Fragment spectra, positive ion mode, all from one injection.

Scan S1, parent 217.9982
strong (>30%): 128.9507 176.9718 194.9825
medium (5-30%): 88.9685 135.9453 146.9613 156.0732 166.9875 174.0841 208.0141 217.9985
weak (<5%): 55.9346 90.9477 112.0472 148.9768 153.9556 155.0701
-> Likely inorganic or metal-containing ion. Retention 6.2 min.

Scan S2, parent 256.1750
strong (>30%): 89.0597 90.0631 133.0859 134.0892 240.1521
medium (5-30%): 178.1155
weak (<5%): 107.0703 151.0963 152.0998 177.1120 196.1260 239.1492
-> Composition C10H26NO6+; not identified further. Another ion of the same compound would help confirm this. Much of the strong signal is not assigned to this ion. Retention 6.3 min.

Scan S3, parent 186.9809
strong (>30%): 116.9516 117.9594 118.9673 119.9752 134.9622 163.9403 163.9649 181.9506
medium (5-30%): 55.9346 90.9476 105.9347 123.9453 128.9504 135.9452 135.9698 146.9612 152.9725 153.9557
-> Likely inorganic or metal-containing ion. Retention 6.2 min.

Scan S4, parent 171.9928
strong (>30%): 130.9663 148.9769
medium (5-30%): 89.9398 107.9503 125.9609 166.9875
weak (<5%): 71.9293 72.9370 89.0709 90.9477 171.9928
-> Likely inorganic or metal-containing ion. Retention 6.1 min.

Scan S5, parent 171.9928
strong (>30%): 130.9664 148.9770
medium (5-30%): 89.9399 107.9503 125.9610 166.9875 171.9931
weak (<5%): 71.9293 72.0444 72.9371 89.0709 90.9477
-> Likely inorganic or metal-containing ion. Retention 6.2 min.

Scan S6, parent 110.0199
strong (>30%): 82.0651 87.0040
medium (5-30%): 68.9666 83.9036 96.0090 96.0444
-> Unknown. Retention 6.2 min.

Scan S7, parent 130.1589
strong (>30%): 88.1120 [C5H14N+] 130.1590 [C8H20N+ precursor]
medium (5-30%): 97.0076
weak (<5%): 86.0963 120.0235
-> Composition C8H20N+; not identified further. Likely class: Organonitrogen compounds. This scan alone may not settle the call. Retention 6.2 min.

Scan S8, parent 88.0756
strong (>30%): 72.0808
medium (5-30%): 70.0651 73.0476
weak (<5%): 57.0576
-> Composition C4H10NO+; not identified further. Retention 6.2 min.

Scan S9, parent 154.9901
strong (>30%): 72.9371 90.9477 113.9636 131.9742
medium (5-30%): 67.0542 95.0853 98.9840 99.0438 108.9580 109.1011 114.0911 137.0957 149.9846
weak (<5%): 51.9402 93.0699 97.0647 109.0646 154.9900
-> Likely inorganic or metal-containing ion. Retention 6.1 min.

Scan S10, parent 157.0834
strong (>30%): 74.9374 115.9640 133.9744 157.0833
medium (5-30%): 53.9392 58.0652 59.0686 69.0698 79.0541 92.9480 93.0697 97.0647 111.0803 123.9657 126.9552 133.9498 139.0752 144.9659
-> No confident match or formula. Retention 6.1 min.

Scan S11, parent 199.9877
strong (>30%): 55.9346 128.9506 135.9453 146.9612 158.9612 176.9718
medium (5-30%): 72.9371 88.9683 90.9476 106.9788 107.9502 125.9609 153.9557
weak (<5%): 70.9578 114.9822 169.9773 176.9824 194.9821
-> Likely inorganic or metal-containing ion. Retention 6.3 min.

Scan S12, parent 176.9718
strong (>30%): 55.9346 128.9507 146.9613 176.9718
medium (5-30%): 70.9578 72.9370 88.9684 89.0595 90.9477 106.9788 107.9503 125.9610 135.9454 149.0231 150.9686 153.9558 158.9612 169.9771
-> Likely inorganic or metal-containing ion. Retention 6.3 min.

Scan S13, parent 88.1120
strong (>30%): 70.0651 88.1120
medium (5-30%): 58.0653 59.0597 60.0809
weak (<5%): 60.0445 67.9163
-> Ion C5H14N+, likely [M+H]+ of C5H13N; structure open. Retention 6.2 min.

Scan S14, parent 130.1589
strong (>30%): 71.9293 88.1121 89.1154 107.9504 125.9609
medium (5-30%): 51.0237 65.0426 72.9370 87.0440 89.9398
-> Composition C8H20N+; not identified further. Much of the strong signal is not assigned to this ion. Retention 6.1 min.

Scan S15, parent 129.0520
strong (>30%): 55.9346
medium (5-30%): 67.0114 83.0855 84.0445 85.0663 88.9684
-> Tentative composition C4H10NaO3+. This spectrum alone may not be enough to confirm it. Retention 6.0 min.

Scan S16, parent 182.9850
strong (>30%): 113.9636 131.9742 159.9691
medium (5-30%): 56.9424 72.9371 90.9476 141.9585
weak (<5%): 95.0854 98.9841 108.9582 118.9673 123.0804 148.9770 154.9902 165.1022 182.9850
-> Likely inorganic or metal-containing ion. Retention 6.3 min.

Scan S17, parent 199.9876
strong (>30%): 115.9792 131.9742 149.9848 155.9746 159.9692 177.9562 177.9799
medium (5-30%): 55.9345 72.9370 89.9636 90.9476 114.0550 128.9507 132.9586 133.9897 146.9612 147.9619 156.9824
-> Likely inorganic or metal-containing ion. Retention 6.1 min.

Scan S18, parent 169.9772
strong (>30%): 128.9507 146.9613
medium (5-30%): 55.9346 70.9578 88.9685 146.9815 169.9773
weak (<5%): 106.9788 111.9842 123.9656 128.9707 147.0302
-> Likely inorganic or metal-containing ion. Retention 6.2 min.

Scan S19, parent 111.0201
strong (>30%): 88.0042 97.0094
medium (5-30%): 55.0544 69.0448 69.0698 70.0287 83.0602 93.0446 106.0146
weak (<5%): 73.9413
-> No confident match or formula. Retention 6.3 min.

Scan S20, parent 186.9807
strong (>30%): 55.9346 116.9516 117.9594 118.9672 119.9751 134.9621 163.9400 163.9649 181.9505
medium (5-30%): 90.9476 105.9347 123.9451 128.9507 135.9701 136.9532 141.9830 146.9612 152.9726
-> Likely inorganic or metal-containing ion. Retention 6.0 min.

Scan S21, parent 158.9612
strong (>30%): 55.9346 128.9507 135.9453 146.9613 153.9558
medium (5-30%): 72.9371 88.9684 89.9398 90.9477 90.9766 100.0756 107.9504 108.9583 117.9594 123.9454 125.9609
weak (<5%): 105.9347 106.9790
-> Likely inorganic or metal-containing ion. Retention 6.1 min.

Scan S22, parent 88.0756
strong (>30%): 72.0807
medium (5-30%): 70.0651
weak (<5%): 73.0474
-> Composition C4H10NO+; not identified further. Retention 6.0 min.

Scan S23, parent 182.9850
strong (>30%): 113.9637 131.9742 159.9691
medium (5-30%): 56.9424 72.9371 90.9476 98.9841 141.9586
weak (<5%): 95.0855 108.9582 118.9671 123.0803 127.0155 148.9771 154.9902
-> Likely inorganic or metal-containing ion. Retention 6.1 min.

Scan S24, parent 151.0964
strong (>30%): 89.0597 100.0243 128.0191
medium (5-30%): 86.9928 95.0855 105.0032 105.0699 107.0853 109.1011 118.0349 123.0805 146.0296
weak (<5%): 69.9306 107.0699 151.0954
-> Tentatively Triethylene glycol, OCCOCCOCCO or a related isomer (C6H14O4, [M+H]+). Retention 6.2 min.

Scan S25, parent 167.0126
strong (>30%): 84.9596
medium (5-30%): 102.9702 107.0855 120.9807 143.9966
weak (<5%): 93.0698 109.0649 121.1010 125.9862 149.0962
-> Likely inorganic or metal-containing ion. Retention 6.1 min.

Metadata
Organism: Komagataella phaffii
Mass spectrometer: Q Exactive HF
Method: reverse phase, positive mode, DDA, Q Exactive HF
Data set: Komagataella phaffii metabolites RP ACN
Keywords: yeast, RP, metabolites
